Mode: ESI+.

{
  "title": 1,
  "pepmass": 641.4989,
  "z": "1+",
  "peakList": [[95.0860,100,"C7H11+"],[121.1014,79,"C9H13+"],[81.0705,75,"C6H9+"],[109.1014,67,"C8H13+"],[135.1171,59,"C10H15+"],[105.0701,54,"C8H9+"],[107.0859,48,"C8H11+"],[133.1016,47,"C10H13+"],[93.0704,42,"C7H9+"],[119.0858,41,"C9H11+"],[67.0549,37,"C5H7+"],[69.0706,33,"C5H9+"],[159.1171,32,"C12H15+"],[123.0809,32,"C8H11O+"],[145.1013,31,"C11H13+"],[147.1171,30,"C11H15+"],[149.1329,29,"C11H17+"],[161.0963,29,"C11H13O+"],[157.1015,29,"C12H13+"],[131.0858,26,"C10H11+"],[85.0653,26,"C5H9O+"],[123.1171,26,"C9H15+"]]
}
Ion C37H69O8+, likely [M+H]+ of C37H68O8; structure open. Retention 594 s.

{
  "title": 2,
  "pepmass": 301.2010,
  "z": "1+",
  "peakList": [[255.1574,100],[95.0860,100,"C7H11+"],[187.1482,82,"C14H19+"],[81.0705,65,"C6H9+"],[241.1591,60],[121.1015,56,"C9H13+"],[109.1016,55,"C8H13+"],[107.0860,51,"C8H11+"],[181.1589,50,"C12H21O+"],[111.0445,46,"C6H7O2+"],[67.0550,44,"C5H7+"],[283.1689,43],[145.1014,42,"C11H13+"],[269.1533,42],[205.1591,40,"C14H21O+ loss of C2H8O4"],[241.1222,40],[133.1014,40,"C10H13+"],[237.1472,39],[131.0858,38,"C10H11+"],[93.0704,36,"C7H9+"],[157.1016,35,"C12H13+"],[227.1429,35]]
}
Ion C16H29O5+, likely [M+H]+ of C16H28O5; structure open. This scan alone may not settle the call. Retention 597 s.

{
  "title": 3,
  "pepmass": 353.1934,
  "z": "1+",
  "peakList": [[353.1931,100,"C17H30NaO6+ precursor"],[81.0704,6,"C6H9+"],[95.0861,6,"C7H11+"],[121.1015,5,"C9H13+"],[321.2077,5],[109.1015,5,"C8H13+"],[119.0858,5,"C9H11+"],[107.0862,5,"C8H11+"],[183.0632,4,"C7H12NaO4+"],[69.0705,4,"C5H9+"],[289.1803,4],[147.1167,4,"C11H15+"],[133.1013,4,"C10H13+"],[135.1169,4,"C10H15+"],[93.0703,4,"C7H9+"],[303.1957,3],[67.0550,3,"C5H7+"],[265.1586,3],[83.0861,3,"C6H11+"],[145.1008,3,"C11H13+"],[291.2295,3],[105.0707,3,"C8H9+"]]
}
Tentative composition C17H30NaO6+. Another ion of the same compound would help confirm this. Retention 603 s.

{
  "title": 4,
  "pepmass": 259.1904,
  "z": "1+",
  "peakList": [[95.0859,100,"C7H11+"],[199.1119,97],[58.0659,94],[171.1171,94,"C13H15+ loss of CH12O4"],[157.1015,92,"C12H13+"],[121.1016,92,"C9H13+"],[199.1486,90],[185.1326,87],[177.1641,85,"C13H21+ loss of CH6O4"],[81.0704,81,"C6H9+"],[107.0858,66,"C8H11+"],[259.1917,64,"C14H27O4+ precursor"],[69.0706,63,"C5H9+"],[213.1280,62],[213.1639,61],[83.0862,57,"C6H11+"],[97.1016,54,"C7H13+"],[241.1588,54],[145.1013,48,"C11H13+"],[159.1171,48,"C12H15+"],[119.0858,46,"C9H11+"],[93.0705,44,"C7H9+"]]
}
Tentative composition C14H27O4+. Retention 607 s.
Ranked candidates for C14H26O4 [M+H]+: 12-acetyloxydodecanoic acid, CC(=O)OCCCCCCCCCCCC(=O)O (0.07) | Tetradecanedioic acid, O=C(O)CCCCCCCCCCCCC(=O)O (0.04) | CCCCCCCCCC(CC(=O)O)OC(C)=O (in silico) (0.03) | other (0.86)

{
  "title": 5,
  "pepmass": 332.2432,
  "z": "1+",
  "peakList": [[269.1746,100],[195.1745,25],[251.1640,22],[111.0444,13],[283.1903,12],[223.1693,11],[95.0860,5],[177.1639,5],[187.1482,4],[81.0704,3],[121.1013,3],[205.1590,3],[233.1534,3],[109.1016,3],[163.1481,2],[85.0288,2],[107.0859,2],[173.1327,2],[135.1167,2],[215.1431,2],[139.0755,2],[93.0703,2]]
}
Ion C17H34NO5+, likely [M+NH4]+ of C17H30O5; structure open. Retention 613 s.

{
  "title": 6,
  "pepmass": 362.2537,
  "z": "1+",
  "peakList": [[143.0705,100,"C7H11O3+"],[175.0968,80,"C8H15O4+"],[111.0808,68,"C7H11O+"],[189.1123,66,"C9H17O4+"],[129.0912,60,"C7H13O2+"],[203.1278,45,"C10H19O4+"],[69.0706,44,"C5H9+"],[139.1119,42,"C9H15O+"],[125.0600,36,"C7H9O2+"],[217.1434,30,"C11H21O4+"],[83.0861,29,"C6H11+"],[143.1067,26,"C8H15O2+"],[157.0861,24,"C8H13O3+"],[125.0963,24,"C8H13O+"],[161.0812,22,"C7H13O4+"],[97.0653,21,"C6H9O+"],[331.2109,18],[171.1383,16,"C10H19O2+"],[121.1015,15,"C9H13+"],[97.1016,12,"C7H13+"],[139.0755,11,"C8H11O2+"],[81.0706,11,"C6H9+"]]
}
Ion C18H36NO6+, likely [M+NH4]+ of C18H32O6; structure open. Retention 621 s.

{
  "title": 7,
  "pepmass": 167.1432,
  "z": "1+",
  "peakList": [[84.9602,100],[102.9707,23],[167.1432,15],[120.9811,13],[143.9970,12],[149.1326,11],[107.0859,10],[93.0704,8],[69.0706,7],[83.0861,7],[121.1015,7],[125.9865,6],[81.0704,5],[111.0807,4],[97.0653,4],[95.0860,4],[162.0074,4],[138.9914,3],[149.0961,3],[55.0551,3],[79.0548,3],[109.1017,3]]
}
Composition C11H19O+; not identified further. Some main peaks are unassigned, so the spectrum may be mixed. Retention 628 s.

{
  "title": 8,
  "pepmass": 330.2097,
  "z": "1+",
  "peakList": [[169.1047,100,"C10H17S+"],[284.1940,56],[229.1258,48,"C12H21O2S+"],[270.1885,30],[57.0707,29,"C4H9+"],[90.0555,26,"C3H8NO2+"],[266.1827,24],[246.1521,23,"C12H24NO2S+ loss of C5H8O"],[210.1935,20],[186.1314,17,"C10H20NS+"],[135.1171,16,"C10H15+"],[111.0444,13,"C6H7O2+"],[330.2112,10,"C17H32NO3S+ precursor"],[95.0861,10,"C7H11+"],[238.1890,10],[127.0579,9,"C7H11S+"],[102.0919,9,"C5H12NO+"],[283.1913,8],[85.0652,7,"C5H9O+"],[81.0705,5,"C6H9+"],[215.1100,5,"C11H19O2S+"],[209.1900,5,"C14H25O+"]]
}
Ion C17H32NO3S+, likely [M+H]+ of C17H31NO3S; structure open. This scan alone may not settle the call. Retention 632 s.

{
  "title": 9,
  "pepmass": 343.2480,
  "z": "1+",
  "peakList": [[311.1644,100],[269.1541,89],[95.0860,89,"C7H11+"],[81.0705,89,"C6H9+"],[109.1016,75,"C8H13+"],[265.2167,56,"C17H29O2+ loss of C2H6O3"],[135.1170,56,"C10H15+"],[67.0550,53,"C5H7+"],[261.1850,52,"C17H25O2+ loss of C2H10O3"],[121.1014,51,"C9H13+"],[215.1796,48,"C16H23+"],[297.2064,45,"C17H29O4+ loss of C2H6O"],[133.1015,44,"C10H13+"],[279.1948,42],[233.1900,41,"C16H25O+"],[283.1693,36],[69.0706,35,"C5H9+"],[123.1170,33,"C9H15+"],[149.1329,32,"C11H17+"],[83.0861,31,"C6H11+"],[107.0859,31,"C8H11+"],[251.2010,28,"C16H27O2+ loss of C3H8O3"]]
}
Ion C19H35O5+, likely [M+H]+ of C19H34O5; structure open. Retention 636 s.

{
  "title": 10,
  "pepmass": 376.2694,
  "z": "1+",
  "peakList": [[189.1124,100,"C9H17O4+"],[111.0808,55,"C7H11O+"],[203.1279,54,"C10H19O4+"],[83.0861,40,"C6H11+"],[143.0704,35,"C7H11O3+"],[175.0966,30,"C8H15O4+"],[125.0963,28,"C8H13O+"],[129.0911,28,"C7H13O2+"],[217.1432,27,"C11H21O4+"],[157.0860,27,"C8H13O3+"],[139.1118,23,"C9H15O+"],[69.0705,22,"C5H9+"],[139.0755,20,"C8H11O2+"],[143.1068,19,"C8H15O2+"],[345.2279,18,"C18H33O6+ loss of CH5N"],[135.1168,14,"C10H15+"],[121.1014,14,"C9H13+"],[97.1018,13,"C7H13+"],[125.0596,13,"C7H9O2+"],[153.1273,12,"C10H17O+"],[231.1581,10],[97.0652,10,"C6H9O+"]]
}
Ion C19H38NO6+, likely [M+NH4]+ of C19H34O6; structure open. Retention 638 s.

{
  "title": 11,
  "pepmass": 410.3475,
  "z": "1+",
  "peakList": [[89.0603,100],[133.0862,48],[57.0707,39,"C4H9+"],[85.1017,36,"C6H13+"],[71.0863,34,"C5H11+"],[239.1495,30,"C10H23O6+"],[393.3223,20,"C21H45O6+ loss of NH3"],[195.1225,12,"C8H19O5+"],[177.1128,11],[95.0861,10,"C7H11+"],[387.1816,9],[83.0861,9,"C6H11+"],[121.1014,8,"C9H13+"],[119.0859,7,"C9H11+"],[107.0706,7,"C4H11O3+"],[97.1016,6,"C7H13+"],[111.0443,6,"C6H7O2+"],[151.0968,6,"C6H15O4+"],[81.0703,6,"C6H9+"],[130.0867,5],[69.0707,5,"C5H9+"],[123.0807,5,"C8H11O+"]]
}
[M+NH4]+ of C21H44O6; a weak lead is 2-[2-[2-[2-(2-undecoxyethoxy)ethoxy]ethoxy]ethoxy]ethanol, CCCCCCCCCCCOCCOCCOCCOCCOCCO or something close to it. Retention 641 s.
Ranked candidates for C21H44O6 [M+NH4]+: 2-[2-[2-[2-(2-undecoxyethoxy)ethoxy]ethoxy]ethoxy]ethanol, CCCCCCCCCCCOCCOCCOCCOCCOCCO (0.54) | CC(C)CCCCCCCCOCCOCCOCCOCCOCCO (0.06) | CCCCCCCC(C)CCOCCOCCOCCOCCOCCO (0.05) | CCC(C)CCCCCCCOCCOCCOCCOCCOCCO (0.05) | other (0.30)

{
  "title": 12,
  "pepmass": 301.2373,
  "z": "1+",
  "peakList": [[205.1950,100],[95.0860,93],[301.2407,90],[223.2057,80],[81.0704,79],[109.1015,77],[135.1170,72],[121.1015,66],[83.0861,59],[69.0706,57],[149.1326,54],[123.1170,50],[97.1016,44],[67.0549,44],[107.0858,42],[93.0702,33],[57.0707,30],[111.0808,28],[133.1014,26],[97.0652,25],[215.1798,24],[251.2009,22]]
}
Low-mass fragments fit 123.1170 C9H15+, 111.0808 C7H11O+, 109.1015 C8H13+, 97.1016 C7H13+, 97.0652 C6H9O+, 95.0860 C7H11+, 93.0702 C7H9+, 83.0861 C6H11+, 81.0704 C6H9+, 67.0549 C5H7+. Retention 644 s.

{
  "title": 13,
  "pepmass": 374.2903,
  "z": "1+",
  "peakList": [[293.2110,100],[275.2005,53,"C18H27O2+ loss of C2H13NO3"],[325.2372,50],[279.2317,39],[95.0860,31,"C7H11+"],[81.0704,22,"C6H9+"],[247.2057,21,"C17H27O+"],[109.1014,20,"C8H13+"],[265.2162,18,"C17H29O2+"],[123.1170,17,"C9H15+"],[121.1015,16,"C9H13+"],[229.1951,15,"C17H25+"],[343.2481,13,"C19H35O5+ loss of CH5N"],[153.0911,11,"C9H13O2+"],[67.0548,10,"C5H7+"],[203.1277,9,"C10H19O4+"],[217.1434,9,"C11H21O4+"],[135.1169,9,"C10H15+"],[167.1068,9,"C10H15O2+"],[147.1169,9,"C11H15+"],[133.1014,9,"C10H13+"],[257.1902,8,"C18H25O+"]]
}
Ion C20H40NO5+, likely [M+NH4]+ of C20H36O5; structure open. Retention 644 s.

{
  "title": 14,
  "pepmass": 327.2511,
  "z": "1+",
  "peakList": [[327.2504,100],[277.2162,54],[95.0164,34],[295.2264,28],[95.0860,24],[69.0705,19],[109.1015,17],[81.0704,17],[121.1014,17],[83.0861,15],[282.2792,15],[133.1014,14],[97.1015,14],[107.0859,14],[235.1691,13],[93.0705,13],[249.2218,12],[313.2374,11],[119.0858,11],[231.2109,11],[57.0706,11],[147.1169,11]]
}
Neutral losses: CH4O to 295.2264. Low-mass fragments fit 121.1014 C9H13+, 119.0858 C9H11+, 109.1015 C8H13+, 107.0859 C8H11+, 97.1015 C7H13+, 95.0860 C7H11+, 93.0705 C7H9+, 83.0861 C6H11+, 81.0704 C6H9+, 69.0705 C5H9+. Retention 645 s.

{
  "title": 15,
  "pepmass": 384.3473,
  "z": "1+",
  "peakList": [[338.3417,100],[83.0861,43,"C6H11+"],[97.1016,33,"C7H13+"],[321.3152,31],[69.0706,29,"C5H9+"],[81.0705,29,"C6H9+"],[95.0860,27,"C7H11+"],[57.0707,25,"C4H9+"],[135.1172,21,"C10H15+"],[303.3049,21,"C22H39+ loss of CH7NO3"],[71.0862,20,"C5H11+"],[121.1016,19,"C9H13+"],[109.1015,18,"C8H13+"],[111.1171,17,"C8H15+"],[149.1326,16,"C11H17+"],[107.0860,14,"C8H11+"],[55.0550,13,"C4H7+"],[97.0653,12,"C6H9O+"],[114.0916,12,"C6H12NO+"],[85.1018,11,"C6H13+"],[123.1169,10,"C9H15+"],[100.0762,9,"C5H10NO+"]]
}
Ion C23H46NO3+, likely [M+H]+ of C23H45NO3; structure open. Retention 648 s.
Ranked candidates for C23H45NO3 [M+H]+: 23-amino-23-oxotricosanoic acid, NC(=O)CCCCCCCCCCCCCCCCCCCCCC(=O)O (0.14) | other (0.86)

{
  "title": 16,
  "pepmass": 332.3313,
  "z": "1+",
  "peakList": [[332.3311,100,"C23H42N+ precursor"],[91.0547,43,"C7H7+"],[240.2686,25,"C16H34N+ loss of C7H8"],[58.0659,16,"C3H8N+"]]
}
Likely Benzyl-dimethyl-tetradecylammonium, CCCCCCCCCCCCCC[N+](C)(C)Cc1ccccc1 or a close isomer (C23H42N, [M]+). Class: Benzene and substituted derivatives. Retention 660 s.
Ranked candidates for C23H42N [M]+: Benzyl-dimethyl-tetradecylammonium, CCCCCCCCCCCCCC[N+](C)(C)Cc1ccccc1 (0.80) | other (0.20)

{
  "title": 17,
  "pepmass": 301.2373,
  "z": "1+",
  "peakList": [[287.2216,100],[191.1795,66,"C14H23+"],[209.1901,49,"C14H25O+ loss of C3H8O3"],[95.0860,46,"C7H11+"],[135.1170,45,"C10H15+"],[121.1014,42,"C9H13+"],[109.1015,39,"C8H13+"],[81.0704,30,"C6H9+"],[69.0705,28,"C5H9+"],[83.0861,22,"C6H11+"],[97.1016,20,"C7H13+"],[67.0549,19,"C5H7+"],[201.1637,18,"C15H21+"],[107.0859,17,"C8H11+"],[111.1171,16,"C8H15+"],[97.0652,15,"C6H9O+"],[241.2160,13],[123.1171,13,"C9H15+"],[149.1326,12,"C11H17+"],[237.1853,12,"C15H25O2+ loss of C2H8O2"],[93.0703,11,"C7H9+"],[125.0964,11,"C8H13O+"]]
}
Ion C17H33O4+, likely [M+H]+ of C17H32O4; structure open. Class: Fatty Acyls. Retention 678 s.
Ranked candidates for C17H32O4 [M+H]+: Dimethyl Pentadecanedioate, COC(=O)CCCCCCCCCCCCCC(=O)OC (0.10) | other (0.90)

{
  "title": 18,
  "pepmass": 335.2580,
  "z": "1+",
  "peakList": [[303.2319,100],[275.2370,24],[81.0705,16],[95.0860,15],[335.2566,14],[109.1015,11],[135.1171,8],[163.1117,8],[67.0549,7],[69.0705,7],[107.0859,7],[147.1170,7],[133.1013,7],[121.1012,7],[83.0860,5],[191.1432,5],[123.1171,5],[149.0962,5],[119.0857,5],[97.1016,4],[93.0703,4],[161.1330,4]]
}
Composition C21H35O3+; not identified further. Retention 679 s.

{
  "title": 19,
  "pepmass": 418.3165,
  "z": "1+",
  "peakList": [[189.1124,100,"C9H17O4+"],[83.0861,40,"C6H11+"],[111.0807,35,"C7H11O+"],[203.1280,35,"C10H19O4+"],[259.1901,29],[125.0963,19,"C8H13O+"],[139.0754,19,"C8H11O2+"],[157.0864,19,"C8H13O3+"],[143.1068,16,"C8H15O2+"],[69.0706,13,"C5H9+"],[245.1742,12],[277.2175,12],[97.1016,11,"C7H13+"],[217.1429,11],[163.1485,11,"C12H19+"],[231.1587,10],[107.0857,10,"C8H11+"],[121.1014,10,"C9H13+"],[111.1172,9,"C8H15+"],[175.0969,9,"C8H15O4+"],[387.2737,9],[129.0913,8,"C7H13O2+"]]
}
Ion C22H44NO6+, likely [M+NH4]+ of C22H40O6; structure open. Retention 681 s.

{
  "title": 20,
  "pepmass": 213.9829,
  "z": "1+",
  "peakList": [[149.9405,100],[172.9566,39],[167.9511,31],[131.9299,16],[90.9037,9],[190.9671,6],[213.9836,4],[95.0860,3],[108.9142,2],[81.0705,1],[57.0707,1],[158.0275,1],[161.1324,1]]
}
Reads as inorganic or metal-containing ion. Retention 681 s.

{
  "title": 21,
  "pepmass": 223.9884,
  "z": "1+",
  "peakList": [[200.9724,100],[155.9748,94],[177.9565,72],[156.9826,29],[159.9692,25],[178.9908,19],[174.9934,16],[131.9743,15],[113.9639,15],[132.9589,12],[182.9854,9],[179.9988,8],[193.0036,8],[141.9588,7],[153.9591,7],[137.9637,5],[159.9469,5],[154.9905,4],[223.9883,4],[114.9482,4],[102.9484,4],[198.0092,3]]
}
Reads as inorganic or metal-containing ion. Retention 683 s.

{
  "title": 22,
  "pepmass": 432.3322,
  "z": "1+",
  "peakList": [[203.1280,100,"C10H19O4+"],[189.1126,81,"C9H17O4+"],[125.0964,59,"C8H13O+"],[386.3038,49],[83.0861,42,"C6H11+"],[111.0809,34,"C7H11O+"],[97.1016,32,"C7H13+"],[259.1903,28,"C14H27O4+"],[273.2055,27],[217.1439,23,"C11H21O4+"],[157.0860,22,"C8H13O3+"],[69.0706,21,"C5H9+"],[81.0705,21,"C6H9+"],[245.1738,20],[291.2321,20],[163.1484,17,"C12H19+"],[143.1067,15,"C8H15O2+"],[95.0859,15,"C7H11+"],[121.1014,14,"C9H13+"],[107.0858,14,"C8H11+"],[153.0913,14,"C9H13O2+"],[231.1597,14,"C12H23O4+"]]
}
Ion C23H46NO6+, likely [M+NH4]+ of C23H42O6; structure open. Retention 693 s.

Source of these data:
Source given for the study: environmental samples
Method: laboratory 7
Material: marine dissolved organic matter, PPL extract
Extract: PPL solid-phase extraction
Study: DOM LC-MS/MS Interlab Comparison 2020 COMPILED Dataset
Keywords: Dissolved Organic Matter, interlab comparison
